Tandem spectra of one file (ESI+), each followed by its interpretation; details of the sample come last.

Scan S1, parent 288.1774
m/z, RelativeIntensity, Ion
143.0928, 0.04, 
165.8996, 0.04, 
169.0846, 0.08, C9H13O3+
197.0831, 0.09, 
202.1034, 0.05, 
225.1472, 0.09, C13H21O3+
235.1747, 0.05, 
270.2734, 0.06, 
271.1534, 1.00, C14H23O5+
288.1798, 0.11, C14H26NO5+ (precursor)
Result: Best ion formula, uncertain: C14H26NO5+. A better scan would help confirm this. Observed at 993 s.

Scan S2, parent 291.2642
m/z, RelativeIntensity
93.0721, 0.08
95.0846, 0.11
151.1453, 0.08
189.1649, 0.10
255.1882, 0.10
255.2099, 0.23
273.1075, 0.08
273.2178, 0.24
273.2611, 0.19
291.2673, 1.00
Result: Best ion formula, uncertain: C20H35O+. A better scan would help confirm this. Observed at 995 s.

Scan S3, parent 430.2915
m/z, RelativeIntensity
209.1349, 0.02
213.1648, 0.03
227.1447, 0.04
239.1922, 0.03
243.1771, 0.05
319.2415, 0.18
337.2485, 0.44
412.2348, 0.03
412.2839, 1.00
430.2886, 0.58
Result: Neutral losses: H2O to 412.2839. Candidate ion formulas, none certain: C24H41NNaO4+, score 0.22. Observed at 997 s.

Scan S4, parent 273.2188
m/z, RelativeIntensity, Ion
149.1312, 0.11, C11H17+
159.1198, 0.13, 
161.1326, 0.06, C12H17+
173.1353, 0.07, 
175.1505, 0.09, 
177.1300, 0.08, 
237.1495, 0.14, 
255.1631, 0.14, 
255.2083, 1.00, C19H27+
273.2203, 0.93, C19H29O+ (precursor)
Result: Ion C19H29O+, likely [M+H]+ of C19H28O; structure open. Class: Steroids and steroid derivatives. Observed at 992 s.

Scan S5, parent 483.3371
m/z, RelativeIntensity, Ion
319.2465, 0.09, C17H35O5+
337.2563, 0.20, 
412.2850, 1.00, C26H38NO3+
430.2963, 0.41, C26H40NO4+
430.3234, 0.06, 
430.3400, 0.04, 
437.2383, 0.05, 
448.3030, 0.22, C26H42NO5+
465.2295, 0.04, 
466.3197, 0.10, C26H44NO6+
Result: [M+NH4]+ of C26H43NO6; best candidate, uncertain: glycocholic acid, CC(CCC(=O)NCC(=O)O)C1CCC2C3C(O)CC4CC(O)CCC4(C)C3CC(O)C12C. Observed at 999 s.
Ranked candidates for C26H43NO6 [M+NH4]+: glycocholic acid, CC(CCC(=O)NCC(=O)O)C1CCC2C3C(O)CC4CC(O)CCC4(C)C3CC(O)C12C 0.68; glycohyocholic acid, CC(CCC(=O)NCC(=O)O)C1CCC2C3C(O)C(O)C4CC(O)CCC4(C)C3CCC12C 0.05; other 0.27

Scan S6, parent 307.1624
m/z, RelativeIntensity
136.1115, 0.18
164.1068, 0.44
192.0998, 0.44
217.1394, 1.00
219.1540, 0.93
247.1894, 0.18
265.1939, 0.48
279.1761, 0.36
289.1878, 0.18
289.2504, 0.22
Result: Best ion formula, uncertain: C16H23N2O4+. The call may need more than this one scan. Much of the strong signal is not assigned to this ion. Observed at 1000 s.

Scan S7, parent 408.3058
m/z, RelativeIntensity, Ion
209.1331, 0.04, 
213.1643, 0.03, 
227.1445, 0.04, 
241.1964, 0.02, 
319.2416, 0.18, C24H31+
337.2544, 0.53, C24H33O+
354.2809, 1.00, C24H36NO+
372.2928, 0.24, C24H38NO2+
390.2951, 0.02, 
390.3168, 0.02, 
Result: [M+H]+ of C24H41NO4; best candidate, uncertain: CC(CCC(N)=O)C1CCC2C3C(O)CC4CC(O)CCC4(C)C3CC(O)C12C. Class: Steroids and steroid derivatives. Observed at 998 s.
Ranked candidates for C24H41NO4 [M+H]+: CC(CCC(N)=O)C1CCC2C3C(O)CC4CC(O)CCC4(C)C3CC(O)C12C 0.56; CC(CCC(=O)O)C1CCC2C3C(O)CC4CC(N)CCC4(C)C3CC(O)C12C 0.06; other 0.38

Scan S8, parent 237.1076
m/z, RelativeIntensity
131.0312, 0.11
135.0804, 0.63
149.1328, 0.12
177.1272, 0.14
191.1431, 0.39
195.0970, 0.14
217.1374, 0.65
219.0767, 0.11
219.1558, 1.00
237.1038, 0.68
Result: Neutral losses: C2H2O to 195.0970. Observed at 994 s.

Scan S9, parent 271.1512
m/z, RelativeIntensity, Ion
153.0923, 0.12, C9H13O2+
169.0869, 0.39, C9H13O3+
197.0821, 0.35, C10H13O4+
225.1490, 0.34, C13H21O3+
229.2236, 0.06, 
229.9819, 0.07, 
235.1711, 0.14, 
253.1310, 0.12, 
253.1862, 0.15, 
271.1533, 1.00, C14H23O5+ (precursor)
Result: Ion C14H23O5+, likely [M+H]+ of C14H22O5; structure open. A better scan would help confirm this. Observed at 992 s.

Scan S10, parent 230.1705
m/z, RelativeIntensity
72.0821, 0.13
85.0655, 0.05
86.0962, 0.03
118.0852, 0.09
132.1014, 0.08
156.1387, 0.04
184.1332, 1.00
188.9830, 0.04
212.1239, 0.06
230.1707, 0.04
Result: By mass alone: 72.0821 C4H10N+. Observed at 994 s.

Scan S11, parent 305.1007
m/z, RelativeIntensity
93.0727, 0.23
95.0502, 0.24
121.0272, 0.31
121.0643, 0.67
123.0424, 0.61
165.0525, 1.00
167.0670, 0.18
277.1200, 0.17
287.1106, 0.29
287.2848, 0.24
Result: Best ion formula, uncertain: C16H17O6+. Observed at 1001 s.

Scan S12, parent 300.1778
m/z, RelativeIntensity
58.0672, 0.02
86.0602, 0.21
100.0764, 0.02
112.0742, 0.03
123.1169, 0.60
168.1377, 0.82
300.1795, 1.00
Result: Neutral losses: C5H8O4 to 168.1377. By mass alone: 86.0602 C4H8NO+. Candidate ion formulas, none certain: C15H26NO5+, score 0.32. Observed at 995 s.

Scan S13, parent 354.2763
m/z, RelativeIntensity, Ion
143.0925, 0.06, 
209.1334, 0.04, C16H17+
213.1680, 0.05, 
243.1686, 0.04, 
312.2288, 0.05, C21H30NO+
319.2403, 0.35, C24H31+
336.2084, 0.05, 
336.2343, 0.10, 
337.2531, 0.48, C24H33O+
354.2773, 1.00, C24H36NO+ (precursor)
Result: Composition C24H36NO+; not identified further. Class: Steroids and steroid derivatives. A better scan would help confirm this. Observed at 1000 s.
Ranked candidates for C24H39NO3 [M+H-2H2O]+: CC(CCC(N)=O)C1CCC2=C3CCC4CC(O)CCC4(C)C3CC(O)C21C 0.17; CC(CCC(N)=O)C1CCC2C3C(=O)CC4CC(O)CCC4(C)C3CCC12C 0.07; other 0.76

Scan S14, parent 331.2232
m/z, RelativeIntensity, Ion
121.0612, 0.36, 
135.1184, 0.20, C10H15+
161.1305, 0.25, 
173.0912, 0.25, 
187.1492, 0.21, C14H19+
269.1832, 0.45, 
269.2021, 0.18, 
295.2047, 1.00, C21H27O+
313.2130, 0.63, C21H29O2+
331.2259, 0.90, C21H31O3+ (precursor)
Result: Best ion formula, uncertain: C21H31O3+. A better scan would help confirm this. Observed at 997 s.
Ranked candidates for C21H30O3 [M+H]+: Bezisterim, C#CC1(O)CCC2C3C(O)C=C4CC(O)CCC4(C)C3CCC21C 0.20; COc1ccc2c(c1)CC(C)C1C2CCC2(C)C1CCC2(O)CO 0.07; 3-Methoxy-16-ethylestra-1,3,5(10)-triene-16beta,17beta-diol, CCC1(O)CC2C3CCc4cc(OC)ccc4C3CCC2(C)C1O 0.05; COc1ccc2c(c1)CCC1C2C(O)CC2(C)C(C(C)O)CCC12 0.04; other 0.64

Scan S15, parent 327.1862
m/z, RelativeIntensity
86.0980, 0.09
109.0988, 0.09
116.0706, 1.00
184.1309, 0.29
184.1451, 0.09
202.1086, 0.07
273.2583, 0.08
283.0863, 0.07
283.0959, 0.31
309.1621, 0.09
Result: By mass alone: 116.0706 C5H10NO2+, 86.0980 C5H12N+. Observed at 998 s.

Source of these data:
Organism: Aspergillus sydowii
Acquired on: TripleTOF 5600
Study design: Aspergillus sydowii was grown at optimal (1 M) and saturated (5.13 M) NaCl to study the metabolome under hypersaline stress. Culture supernatants were compared with their matching salt media controls without the fungus.
Treatment: 1 M NaCl (optimal)
Time: 4 days
Strain: EXF-12860
Method: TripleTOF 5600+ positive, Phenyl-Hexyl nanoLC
Material: culture supernatant
Title: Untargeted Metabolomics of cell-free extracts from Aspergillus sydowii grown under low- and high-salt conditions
